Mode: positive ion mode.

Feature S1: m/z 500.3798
{"peaks": [[117.091, 100, "C6H13O2+"], [175.133, 39, "C9H19O3+"], [233.175, 14, "C12H25O4+"], [115.076, 9, "C6H11O2+"], [99.044, 9, "C5H7O2+"], [118.095, 8], [483.355, 6, "C24H51O9+ loss of NH3"], [447.346, 5], [176.136, 5], [99.081, 5, "C6H11O+"], [89.060, 4, "C4H9O2+ (piece *COC(C)CO)"], [107.086, 4, "C8H11+"], [125.096, 4]]}
Which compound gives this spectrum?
Likely PPG (8), CC(O)COC(C)COC(C)COC(C)COC(C)COC(C)COC(C)COC(C)CO (C24H50O9, [M+NH4]+). Estimated probability 0.74. RT = 3.9 min.
Ranked candidates for C24H50O9 [M+NH4]+: PPG (8), CC(O)COC(C)COC(C)COC(C)COC(C)COC(C)COC(C)COC(C)CO 74%; OCCCOCCCOCCCOCCCOCCCOCCCOCCCOCCCO 5%; CC(O)COC(C)COC(C)COC(C)COCC(C)OCC(C)OCC(C)OCC(C)O 4%; something else 17%

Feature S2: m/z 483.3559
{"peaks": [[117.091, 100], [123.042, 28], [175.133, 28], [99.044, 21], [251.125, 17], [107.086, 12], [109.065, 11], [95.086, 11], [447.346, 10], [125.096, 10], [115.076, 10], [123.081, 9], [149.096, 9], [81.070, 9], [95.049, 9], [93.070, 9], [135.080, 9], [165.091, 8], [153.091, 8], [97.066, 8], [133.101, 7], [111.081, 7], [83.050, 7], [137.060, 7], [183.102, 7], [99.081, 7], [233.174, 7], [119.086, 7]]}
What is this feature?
Fragments with one fitting formula: 149.096 C10H13O+, 135.080 C9H11O+, 133.101 C10H13+, 119.086 C9H11+, 117.091 C6H13O2+, 115.076 C6H11O2+, 111.081 C7H11O+, 109.065 C7H9O+, 107.086 C8H11+, 99.081 C6H11O+, 99.044 C5H7O2+, 95.086 C7H11+, 95.049 C6H7O+, 93.070 C7H9+, 83.050 C5H7O+, 81.070 C6H9+. Candidate ion formulas, none certain: C23H52N2O6P+ 0.10. RT = 3.9 min

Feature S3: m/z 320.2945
{"peaks": [[320.295, 100, "C21H38NO+ (precursor)"], [91.055, 42, "C7H7+"], [228.232, 22, "C14H30NO+ loss of C7H8"], [173.119, 6], [95.086, 6, "C7H11+"], [107.086, 5, "C8H11+"], [93.070, 4, "C7H9+"], [229.235, 4], [99.081, 4, "C6H11O+"], [81.070, 4, "C6H9+"], [303.199, 4], [109.065, 4, "C7H9O+"], [115.076, 4], [99.044, 4], [123.080, 4], [119.086, 4, "C9H11+"], [92.058, 3], [121.102, 3, "C9H13+"], [105.070, 3, "C8H9+"], [125.096, 3], [135.080, 3, "C9H11O+"], [303.162, 3], [109.102, 3, "C8H13+"], [95.050, 3, "C6H7O+"], [175.148, 3, "C13H19+"], [145.101, 3, "C11H13+"], [85.065, 3, "C5H9O+"], [97.065, 3, "C6H9O+"]]}
Annotation?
Best ion formula, uncertain: C21H38NO+. Estimated probability 0.83. RT = 3.9 min.
Ranked candidates: Funtumidine, CC(O)C1CCC2C3CCC4CC(N)CCC4(C)C3CCC12C as [M+H]+ 7%; benzyl-(2-hydroxydodecyl)-dimethylazanium, CCCCCCCCCCC(O)C[N+](C)(C)Cc1ccccc1 as [M]+ 4%; something else 89%

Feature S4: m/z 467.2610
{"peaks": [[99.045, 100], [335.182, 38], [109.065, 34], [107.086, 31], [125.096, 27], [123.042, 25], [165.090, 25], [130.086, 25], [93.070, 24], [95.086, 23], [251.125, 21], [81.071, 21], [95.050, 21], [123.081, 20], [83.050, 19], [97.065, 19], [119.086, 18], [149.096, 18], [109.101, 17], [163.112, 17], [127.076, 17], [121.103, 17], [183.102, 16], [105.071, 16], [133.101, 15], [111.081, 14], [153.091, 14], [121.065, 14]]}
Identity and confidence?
Fragments with one fitting formula: 163.112 C11H15O+, 149.096 C10H13O+, 133.101 C10H13+, 130.086 C6H12NO2+, 127.076 C7H11O2+, 121.065 C8H9O+, 119.086 C9H11+, 111.081 C7H11O+, 109.101 C8H13+, 109.065 C7H9O+, 107.086 C8H11+, 99.045 C5H7O2+, 97.065 C6H9O+, 95.086 C7H11+, 95.050 C6H7O+, 93.070 C7H9+, 83.050 C5H7O+, 81.071 C6H9+. RT = 3.9 min

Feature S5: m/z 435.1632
{"peaks": [[435.163, 100, "C22H27O9+ (precursor)"], [263.052, 8], [209.080, 7, "C11H13O4+"], [181.049, 7, "C9H9O4+"], [167.070, 7, "C9H11O3+"], [125.096, 5], [99.044, 5, "C5H7O2+"], [177.055, 5, "C10H9O3+"], [149.060, 5, "C9H9O2+"], [95.086, 5, "C7H11+"], [109.065, 4, "C7H9O+"], [173.119, 4], [153.091, 4, "C9H13O2+"], [121.065, 4, "C8H9O+"], [107.086, 4, "C8H11+"], [377.231, 4], [135.080, 4, "C9H11O+"], [93.070, 4, "C7H9+"], [208.073, 4, "C11H12O4+•"], [123.081, 3], [111.081, 3, "C7H11O+"], [149.096, 3, "C10H13O+"], [127.076, 3, "C7H11O2+"], [133.101, 3, "C10H13+"], [165.091, 3, "C10H13O2+"], [181.085, 3, "C10H13O3+"], [95.049, 3, "C6H7O+"], [85.065, 3, "C5H9O+"]]}
Which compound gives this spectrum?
Best ion formula, uncertain: C22H27O9+. Another ion of the same compound would help confirm this. Estimated probability 0.54. RT = 3.9 min

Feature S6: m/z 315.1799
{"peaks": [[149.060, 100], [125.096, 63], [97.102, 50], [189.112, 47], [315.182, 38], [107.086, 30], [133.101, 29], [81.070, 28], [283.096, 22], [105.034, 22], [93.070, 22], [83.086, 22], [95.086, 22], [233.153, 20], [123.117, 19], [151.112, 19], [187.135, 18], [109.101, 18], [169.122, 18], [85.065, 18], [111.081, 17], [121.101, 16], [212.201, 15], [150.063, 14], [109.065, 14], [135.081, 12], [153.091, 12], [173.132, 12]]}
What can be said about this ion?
Precursor loses C6H10O4 to 169.122. Candidate ion formulas, none certain: C16H27O6+ 0.73. The first would be C16H26O6 as [M+H]+. Under C16H27O6+: main product ions: 233.153 C15H21O2+, 189.112 C9H17O4+, 173.132 C13H17+, 169.122 C10H17O2+, 153.091 C9H13O2+, 151.112 C10H15O+, 149.060 C9H9O2+, 135.081 C9H11O+, 133.101 C10H13+, 123.117 C9H15+, 121.101 C9H13+, 111.081 C7H11O+, 109.101 C8H13+, 109.065 C7H9O+, 107.086 C8H11+, 105.034 C7H5O+, 97.102 C7H13+, 95.086 C7H11+, 93.070 C7H9+, 85.065 C5H9O+, 83.086 C6H11+, 81.070 C6H9+. RT = 3.9 min

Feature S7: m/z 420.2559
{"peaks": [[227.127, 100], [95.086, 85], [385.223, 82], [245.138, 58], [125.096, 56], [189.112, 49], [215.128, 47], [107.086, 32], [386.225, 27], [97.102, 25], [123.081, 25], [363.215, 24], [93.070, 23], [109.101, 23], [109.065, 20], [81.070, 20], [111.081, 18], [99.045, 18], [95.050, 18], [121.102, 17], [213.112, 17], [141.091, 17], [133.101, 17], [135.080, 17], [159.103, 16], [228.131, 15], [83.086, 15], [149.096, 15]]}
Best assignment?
Fragments with one fitting formula: 149.096 C10H13O+, 141.091 C8H13O2+, 135.080 C9H11O+, 133.101 C10H13+, 121.102 C9H13+, 111.081 C7H11O+, 109.101 C8H13+, 109.065 C7H9O+, 107.086 C8H11+, 99.045 C5H7O2+, 97.102 C7H13+, 95.086 C7H11+, 95.050 C6H7O+, 93.070 C7H9+, 83.086 C6H11+, 81.070 C6H9+. RT = 3.9 min

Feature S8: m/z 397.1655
{"peaks": [[245.117, 100, "C15H17O3+"], [175.039, 79, "C10H7O3+"], [125.096, 39], [397.165, 39, "C23H25O6+ (precursor)"], [327.086, 34, "C18H15O6+ loss of C5H10"], [189.112, 33, "C9H17O4+"], [227.127, 29, "C12H19O4+"], [97.102, 28, "C7H13+"], [246.120, 19], [123.044, 17, "C7H7O2+"], [107.086, 17, "C8H11+"], [163.039, 15, "C9H7O3+"], [147.044, 14, "C9H7O2+"], [151.039, 14, "C8H7O3+"], [176.042, 9], [205.049, 9, "C11H9O4+"], [165.054, 9, "C9H9O3+"], [153.091, 9, "C9H13O2+"], [171.102, 9, "C9H15O3+"], [81.070, 8, "C6H9+"], [83.086, 8, "C6H11+"], [109.101, 8, "C8H13+"], [245.138, 8], [79.055, 8, "C6H7+"], [135.080, 8, "C9H11O+"], [93.070, 8, "C7H9+"], [328.089, 7], [95.086, 7, "C7H11+"]]}
What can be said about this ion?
Best ion formula, uncertain: C23H25O6+. Estimated probability 0.56. RT = 4.0 min

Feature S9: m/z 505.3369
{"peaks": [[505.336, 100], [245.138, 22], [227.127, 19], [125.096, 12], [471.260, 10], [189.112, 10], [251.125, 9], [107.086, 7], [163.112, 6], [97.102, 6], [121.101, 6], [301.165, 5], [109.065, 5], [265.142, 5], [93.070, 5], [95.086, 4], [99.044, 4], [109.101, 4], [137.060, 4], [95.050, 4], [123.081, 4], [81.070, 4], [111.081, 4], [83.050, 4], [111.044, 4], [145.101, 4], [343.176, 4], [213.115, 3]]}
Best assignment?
Candidate ion formulas, none certain: C26H49O9+ 0.60. The first would be C26H48O9 as [M+H]+. Under C26H49O9+: fragments: 301.165 C15H25O6+, 245.138 C12H21O5+, 227.127 C12H19O4+, 189.112 C9H17O4+, 163.112 C11H15O+, 145.101 C11H13+, 137.060 C8H9O2+, 121.101 C9H13+, 111.081 C7H11O+, 111.044 C6H7O2+, 109.101 C8H13+, 109.065 C7H9O+, 107.086 C8H11+, 99.044 C5H7O2+, 97.102 C7H13+, 95.086 C7H11+, 95.050 C6H7O+, 93.070 C7H9+, 83.050 C5H7O+, 81.070 C6H9+. RT = 4.0 min

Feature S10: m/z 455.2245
{"peaks": [[455.225, 100, "C21H36NaO9+ (precursor)"], [211.094, 21, "C9H16NaO4+"], [267.120, 17, "C12H20NaO5+"], [125.096, 6], [189.112, 5, "C9H17O4+"], [245.138, 4, "C12H21O5+"], [97.102, 3, "C7H13+"], [268.123, 3], [212.097, 2], [83.086, 2, "C6H11+"], [107.086, 2, "C8H11+"], [171.101, 1, "C9H15O3+"], [135.080, 1, "C9H11O+"], [101.060, 1, "C5H9O2+"], [81.070, 1, "C6H9+"], [95.086, 1, "C7H11+"], [95.049, 1, "C6H7O+"], [93.070, 1, "C7H9+"], [111.081, 1, "C7H11O+"], [99.045, 1, "C5H7O2+"], [153.091, 1, "C9H13O2+"], [89.060, 1, "C4H9O2+"], [109.101, 1, "C8H13+"], [109.065, 1, "C7H9O+"], [165.091, 1, "C10H13O2+"]]}
Which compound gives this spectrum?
Best ion formula, uncertain: C21H36NaO9+. RT = 4.0 min

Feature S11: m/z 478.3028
{"peaks": [[125.096, 100], [107.086, 75, "C8H11+"], [99.044, 65, "C5H7O2+"], [109.065, 64, "C7H9O+"], [83.050, 63, "C5H7O+"], [95.086, 52, "C7H11+"], [227.131, 50, "C15H17NO+•"], [93.070, 48, "C7H9+"], [81.071, 46, "C6H9+"], [123.081, 44], [109.102, 42, "C8H13+"], [121.101, 42, "C9H13+"], [95.049, 40, "C6H7O+"], [153.091, 39, "C9H13O2+"], [133.101, 39, "C10H13+"], [135.081, 39, "C9H11O+"], [97.065, 38, "C6H9O+"], [85.065, 38, "C5H9O+"], [119.086, 34, "C9H11+"], [147.117, 34, "C11H15+"], [163.112, 33, "C11H15O+"], [101.060, 33, "C5H9O2+"], [127.076, 32, "C7H11O2+"], [165.091, 31, "C10H13O2+"], [89.060, 31, "C4H9O2+"], [443.268, 31], [151.111, 31, "C10H15O+"], [105.070, 31, "C8H9+"]]}
Identity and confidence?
Best ion formula, uncertain: C23H44NO9+. Estimated probability 0.58. RT = 4.0 min

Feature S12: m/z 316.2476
{"peaks": [[91.055, 100, "C7H7+"], [95.086, 100, "C7H11+"], [93.070, 83, "C7H9+"], [226.216, 54, "C14H28NO+ loss of C3H6O3"], [81.070, 49, "C6H9+"], [185.081, 42], [111.081, 40, "C7H11O+"], [149.060, 38, "C9H9O2+"], [107.086, 34, "C8H11+"], [123.081, 32], [125.098, 30], [109.065, 29, "C7H9O+"], [85.065, 27, "C5H9O+"], [150.063, 26], [119.086, 25, "C9H11+"], [109.101, 25, "C8H13+"], [133.101, 22, "C10H13+"], [83.086, 21, "C6H11+"], [95.050, 20, "C6H7O+"], [97.102, 20, "C7H13+"], [139.076, 19, "C8H11O2+"], [141.091, 18, "C8H13O2+"], [121.065, 18, "C8H9O+"], [99.045, 18, "C5H7O2+"], [121.101, 18, "C9H13+"], [99.081, 18, "C6H11O+"], [212.201, 18, "C13H26NO+"], [97.066, 17]]}
Annotation?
Best ion formula, uncertain: C17H34NO4+. Estimated probability 0.79. RT = 4.0 min

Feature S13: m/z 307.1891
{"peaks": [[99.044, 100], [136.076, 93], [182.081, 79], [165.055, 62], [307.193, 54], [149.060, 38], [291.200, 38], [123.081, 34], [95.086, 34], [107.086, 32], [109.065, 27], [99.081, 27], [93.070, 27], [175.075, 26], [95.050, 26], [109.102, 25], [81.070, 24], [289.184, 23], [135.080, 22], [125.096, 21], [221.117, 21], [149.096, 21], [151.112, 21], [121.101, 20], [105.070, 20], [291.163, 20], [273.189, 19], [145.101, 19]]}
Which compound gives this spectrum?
Fragments with one fitting formula: 151.112 C10H15O+, 149.096 C10H13O+, 145.101 C11H13+, 135.080 C9H11O+, 121.101 C9H13+, 109.102 C8H13+, 109.065 C7H9O+, 107.086 C8H11+, 105.070 C8H9+, 99.081 C6H11O+, 99.044 C5H7O2+, 95.086 C7H11+, 95.050 C6H7O+, 93.070 C7H9+, 81.070 C6H9+. RT = 4.0 min

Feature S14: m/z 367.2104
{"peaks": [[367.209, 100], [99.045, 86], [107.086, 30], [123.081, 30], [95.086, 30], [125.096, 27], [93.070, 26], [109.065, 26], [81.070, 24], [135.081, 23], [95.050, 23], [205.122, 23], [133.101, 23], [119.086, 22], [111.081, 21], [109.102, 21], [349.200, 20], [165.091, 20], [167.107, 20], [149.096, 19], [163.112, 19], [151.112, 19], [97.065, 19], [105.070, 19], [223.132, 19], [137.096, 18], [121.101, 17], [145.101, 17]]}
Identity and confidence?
Precursor loses H2O to 349.200. Candidate ion formulas, none certain: C20H31O6+ 0.85. Under C20H31O6+: assigned ions: 349.200 C20H29O5+, 223.132 C13H19O3+, 205.122 C13H17O2+, 167.107 C10H15O2+, 165.091 C10H13O2+, 163.112 C11H15O+, 151.112 C10H15O+, 149.096 C10H13O+, 145.101 C11H13+, 137.096 C9H13O+, 135.081 C9H11O+, 133.101 C10H13+, 121.101 C9H13+, 119.086 C9H11+, 111.081 C7H11O+, 109.102 C8H13+, 109.065 C7H9O+, 107.086 C8H11+, 105.070 C8H9+, 99.045 C5H7O2+, 97.065 C6H9O+, 95.086 C7H11+, 95.050 C6H7O+, 93.070 C7H9+, 81.070 C6H9+. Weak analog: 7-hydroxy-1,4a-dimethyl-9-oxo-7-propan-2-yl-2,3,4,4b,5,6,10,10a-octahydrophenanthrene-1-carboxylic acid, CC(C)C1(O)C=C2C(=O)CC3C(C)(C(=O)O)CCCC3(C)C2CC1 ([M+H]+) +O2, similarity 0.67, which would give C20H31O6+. RT = 4.0 min

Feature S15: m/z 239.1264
{"peaks": [[105.034, 100, "C7H5O+"], [163.075, 89, "C10H11O2+ loss of C3H8O2"], [239.126, 46, "C13H19O4+ (precursor)"], [210.127, 26], [164.079, 14], [95.086, 13, "C7H11+"], [212.237, 13], [107.086, 13, "C8H11+"], [81.070, 13, "C6H9+"], [95.050, 11, "C6H7O+"], [109.065, 10, "C7H9O+"], [222.152, 10], [99.044, 10, "C5H7O2+"], [109.101, 10, "C8H13+"], [222.221, 9], [123.081, 9], [106.037, 9], [211.131, 9], [153.091, 9, "C9H13O2+ loss of C4H6O2"], [85.065, 9, "C5H9O+"], [133.101, 9, "C10H13+"], [93.070, 9, "C7H9+"], [119.086, 8, "C9H11+"], [121.101, 8, "C9H13+"], [221.153, 7], [99.081, 7, "C6H11O+"], [125.096, 7], [97.065, 7, "C6H9O+"]]}
What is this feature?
Ion C13H19O4+, likely [M+H]+ of C13H18O4; structure open. Likely class: Benzene and substituted derivatives. This scan alone may not settle the call. Estimated probability 0.79. RT = 4.0 min

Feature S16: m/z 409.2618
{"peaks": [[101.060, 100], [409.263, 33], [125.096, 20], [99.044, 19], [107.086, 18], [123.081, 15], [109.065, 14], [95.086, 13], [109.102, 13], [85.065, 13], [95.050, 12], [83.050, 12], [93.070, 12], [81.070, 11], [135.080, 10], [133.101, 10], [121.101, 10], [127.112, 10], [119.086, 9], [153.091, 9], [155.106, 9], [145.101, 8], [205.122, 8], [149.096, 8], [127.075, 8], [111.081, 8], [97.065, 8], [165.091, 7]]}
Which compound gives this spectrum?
Candidate ion formulas, none certain: C20H41O6S+ 0.83. The first would be C20H40O6S as [M+H]+. Under C20H41O6S+: fragment formulas: 205.122 C13H17O2+, 165.091 C10H13O2+, 155.106 C9H15O2+, 153.091 C9H13O2+, 149.096 C10H13O+, 145.101 C11H13+, 135.080 C9H11O+, 133.101 C10H13+, 127.112 C8H15O+, 127.075 C7H11O2+, 121.101 C9H13+, 119.086 C9H11+, 111.081 C7H11O+, 109.102 C8H13+, 109.065 C7H9O+, 107.086 C8H11+, 101.060 C5H9O2+, 99.044 C5H7O2+, 97.065 C6H9O+, 95.086 C7H11+, 95.050 C6H7O+, 93.070 C7H9+, 85.065 C5H9O+, 83.050 C5H7O+, 81.070 C6H9+. RT = 4.0 min

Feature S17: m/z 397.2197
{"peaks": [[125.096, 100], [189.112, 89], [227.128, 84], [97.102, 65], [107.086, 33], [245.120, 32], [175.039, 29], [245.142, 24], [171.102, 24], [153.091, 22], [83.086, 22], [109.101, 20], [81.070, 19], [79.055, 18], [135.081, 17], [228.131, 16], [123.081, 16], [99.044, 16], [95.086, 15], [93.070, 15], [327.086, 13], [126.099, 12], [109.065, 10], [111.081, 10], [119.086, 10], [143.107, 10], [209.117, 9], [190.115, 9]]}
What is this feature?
Fragments with one fitting formula: 171.102 C9H15O3+, 143.107 C8H15O2+, 135.081 C9H11O+, 119.086 C9H11+, 111.081 C7H11O+, 109.101 C8H13+, 109.065 C7H9O+, 107.086 C8H11+, 99.044 C5H7O2+, 97.102 C7H13+, 95.086 C7H11+, 93.070 C7H9+, 83.086 C6H11+, 81.070 C6H9+, 79.055 C6H7+. Candidate ion formulas, none certain: C19H34NaO7+ 0.18. RT = 4.0 min

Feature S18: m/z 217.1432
{"peaks": [[125.096, 100], [97.102, 83, "C7H13+"], [217.143, 40, "C11H21O4+ (precursor)"], [107.086, 37, "C8H11+"], [135.080, 28, "C9H11O+ loss of C2H10O3"], [153.091, 25, "C9H13O2+ loss of C2H8O2"], [83.086, 23, "C6H11+"], [93.070, 11, "C7H9+"], [171.138, 11, "C10H19O2+ loss of CH2O2"], [126.100, 11], [79.055, 9, "C6H7+"], [98.105, 8], [81.070, 7, "C6H9+"], [171.102, 6, "C9H15O3+ loss of C2H6O"], [189.112, 6, "C9H17O4+ loss of C2H4"], [143.107, 5, "C8H15O2+ loss of C3H6O2"], [109.101, 4, "C8H13+"]]}
What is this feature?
[M+H]+ of C11H20O4; best candidate, uncertain: azelaic acid monoethyl ester, CCOC(=O)CCCCCCCC(=O)O. Estimated probability 0.55. RT = 4.0 min.
Ranked candidates for C11H20O4 [M+H]+: azelaic acid monoethyl ester, CCOC(=O)CCCCCCCC(=O)O 55%; Undecanedioic acid, O=C(O)CCCCCCCCCC(=O)O 3%; something else 42%

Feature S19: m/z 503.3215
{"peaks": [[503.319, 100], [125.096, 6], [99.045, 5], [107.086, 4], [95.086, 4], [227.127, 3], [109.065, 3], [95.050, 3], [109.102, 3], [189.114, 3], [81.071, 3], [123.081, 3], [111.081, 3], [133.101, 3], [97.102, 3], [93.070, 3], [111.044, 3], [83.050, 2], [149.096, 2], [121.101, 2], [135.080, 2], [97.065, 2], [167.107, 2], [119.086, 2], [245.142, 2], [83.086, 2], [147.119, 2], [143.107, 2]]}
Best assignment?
Candidate ion formulas, none certain: C26H47O9+ 0.79. The first would be C26H46O9 as [M+H]+. Under C26H47O9+: fragments: 227.127 C12H19O4+, 167.107 C10H15O2+, 149.096 C10H13O+, 143.107 C8H15O2+, 135.080 C9H11O+, 133.101 C10H13+, 121.101 C9H13+, 119.086 C9H11+, 111.081 C7H11O+, 111.044 C6H7O2+, 109.102 C8H13+, 109.065 C7H9O+, 107.086 C8H11+, 99.045 C5H7O2+, 97.102 C7H13+, 97.065 C6H9O+, 95.086 C7H11+, 95.050 C6H7O+, 93.070 C7H9+, 83.086 C6H11+, 83.050 C5H7O+, 81.071 C6H9+. RT = 4.0 min

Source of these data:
Source given for the study: environmental samples
Mass spectrometer: Q-Exactive
Preparation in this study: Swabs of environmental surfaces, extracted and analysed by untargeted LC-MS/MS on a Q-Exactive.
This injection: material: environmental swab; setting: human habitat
Data set: MS Human Habitat Group 2
Keywords: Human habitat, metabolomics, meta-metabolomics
